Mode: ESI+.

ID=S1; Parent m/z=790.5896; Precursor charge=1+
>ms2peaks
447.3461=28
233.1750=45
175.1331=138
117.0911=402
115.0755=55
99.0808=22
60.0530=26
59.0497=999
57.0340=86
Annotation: Fragments: 233.1750 C12H25O4+, 175.1331 C9H19O3+, 117.0911 C6H13O2+, 115.0755 C6H11O2+, 59.0497 C3H7O+, 57.0340 C3H5O+. [M+NH4]+ of C39H80O14, probably CC(O)COC(C)COC(C)COC(C)COC(C)COC(C)COC(C)COC(C)COC(C)COC(C)COC(C)COC(C)COC(C)CO. Likely class: Organooxygen compounds. Retention time: 310 s.
Chance of each structure for C39H80O14 [M+NH4]+: CC(O)COC(C)COC(C)COC(C)COC(C)COC(C)COC(C)COC(C)COC(C)COC(C)COC(C)COC(C)COC(C)CO (0.77); other (0.23)

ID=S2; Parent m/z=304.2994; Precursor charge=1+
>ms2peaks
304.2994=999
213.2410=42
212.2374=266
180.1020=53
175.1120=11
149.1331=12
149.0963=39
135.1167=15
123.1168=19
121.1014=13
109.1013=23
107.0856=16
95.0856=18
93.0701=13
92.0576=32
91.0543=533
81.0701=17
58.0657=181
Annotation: Main product ions: 212.2374 C14H30N+, 91.0543 C7H7+, 58.0657 C3H8N+. [M]+ of C21H38N; a weak lead is Benzododecinium, CCCCCCCCCCCC[N+](C)(C)Cc1ccccc1 or something close to it. Retention time: 310 s.
Chance of each structure for C21H38N [M]+: Benzododecinium, CCCCCCCCCCCC[N+](C)(C)Cc1ccccc1 (0.65); other (0.35)

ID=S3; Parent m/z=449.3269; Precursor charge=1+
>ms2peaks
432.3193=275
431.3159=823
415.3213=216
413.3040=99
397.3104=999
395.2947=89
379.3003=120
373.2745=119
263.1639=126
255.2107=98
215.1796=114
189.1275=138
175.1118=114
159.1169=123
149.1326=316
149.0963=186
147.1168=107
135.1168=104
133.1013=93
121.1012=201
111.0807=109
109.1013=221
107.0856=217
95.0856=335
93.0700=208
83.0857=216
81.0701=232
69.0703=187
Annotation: Mass differences fit H2O to 431.3159. The ion is C27H45O5+. Another ion of the same compound would help confirm this. Retention time: 310 s.

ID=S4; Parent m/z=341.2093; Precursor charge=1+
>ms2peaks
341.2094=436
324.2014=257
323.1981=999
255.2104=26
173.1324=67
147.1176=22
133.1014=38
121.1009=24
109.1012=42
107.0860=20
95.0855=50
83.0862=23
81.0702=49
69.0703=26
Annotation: Mass differences fit H2O to 323.1981. Fragments: 323.1981 C20H28NaO2+, 173.1324 C13H17+, 95.0855 C7H11+, 81.0702 C6H9+. C20H30NaO3+; most likely C20H30O3 as [M+Na]+. No structure assigned. Retention time: 310 s.
Chance of each structure for C20H30O3 [M+Na]+: 12-Hydroxyabietic acid, CC(C)C1=CC2=CCC3C(C)(C(=O)O)CCCC3(C)C2CC1O (0.06); (Ent-7alpha)-7-Hydroxy-8(14),15-pimaradien-19-oic acid, C=CC1(C)C=C2C(O)CC3C(C)(C(=O)O)CCCC3(C)C2CC1 (0.06); other (0.88)

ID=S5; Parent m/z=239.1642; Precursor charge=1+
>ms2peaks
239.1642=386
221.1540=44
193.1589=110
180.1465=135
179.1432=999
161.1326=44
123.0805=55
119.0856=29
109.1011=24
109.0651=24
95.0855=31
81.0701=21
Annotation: Mass differences fit CH2O2 to 193.1589, C2H4O2 to 179.1432. Fragment formulas: 193.1589 C13H21O+, 179.1432 C12H19O+. [M+H]+ of C14H22O3; a weak lead is 3,4-Dimethyl-5-pentyl-2-furanpropanoic acid, CCCCCc1oc(CCC(=O)O)c(C)c1C or something close to it. Retention time: 311 s.
Chance of each structure for C14H22O3 [M+H]+: 3,4-Dimethyl-5-pentyl-2-furanpropanoic acid, CCCCCc1oc(CCC(=O)O)c(C)c1C (0.43); other (0.57)

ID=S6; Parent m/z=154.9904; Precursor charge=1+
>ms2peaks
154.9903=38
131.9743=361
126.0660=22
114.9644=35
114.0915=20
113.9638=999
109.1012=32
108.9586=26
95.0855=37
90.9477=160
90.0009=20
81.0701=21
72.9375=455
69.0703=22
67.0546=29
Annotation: Reads as inorganic or metal-containing ion. Retention time: 312 s.

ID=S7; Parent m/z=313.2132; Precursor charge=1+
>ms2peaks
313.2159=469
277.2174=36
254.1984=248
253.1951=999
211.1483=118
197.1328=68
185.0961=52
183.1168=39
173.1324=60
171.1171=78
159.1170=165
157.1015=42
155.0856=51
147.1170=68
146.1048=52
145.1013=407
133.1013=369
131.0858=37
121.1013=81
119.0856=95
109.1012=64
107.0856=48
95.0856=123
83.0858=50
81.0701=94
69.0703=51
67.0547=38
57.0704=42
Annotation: Fragments with one fitting formula: 159.1170 C12H15+, 145.1013 C11H13+, 133.1013 C10H13+. Retention time: 312 s.

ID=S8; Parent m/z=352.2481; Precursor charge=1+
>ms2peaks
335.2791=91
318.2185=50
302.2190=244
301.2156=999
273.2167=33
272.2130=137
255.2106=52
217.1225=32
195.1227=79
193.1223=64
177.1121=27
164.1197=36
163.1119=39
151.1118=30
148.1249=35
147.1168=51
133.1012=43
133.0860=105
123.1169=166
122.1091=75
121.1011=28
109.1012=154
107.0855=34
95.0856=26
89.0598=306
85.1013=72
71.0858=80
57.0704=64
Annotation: Fragments: 123.1169 C9H15+, 109.1012 C8H13+, 85.1013 C6H13+, 71.0858 C5H11+. Ion formula probably C20H34NO4+. Retention time: 313 s.

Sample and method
Organism: Rattus norvegicus
Acquired on: Q Exactive
Material: feces
Study: ONR RatStudy
Repository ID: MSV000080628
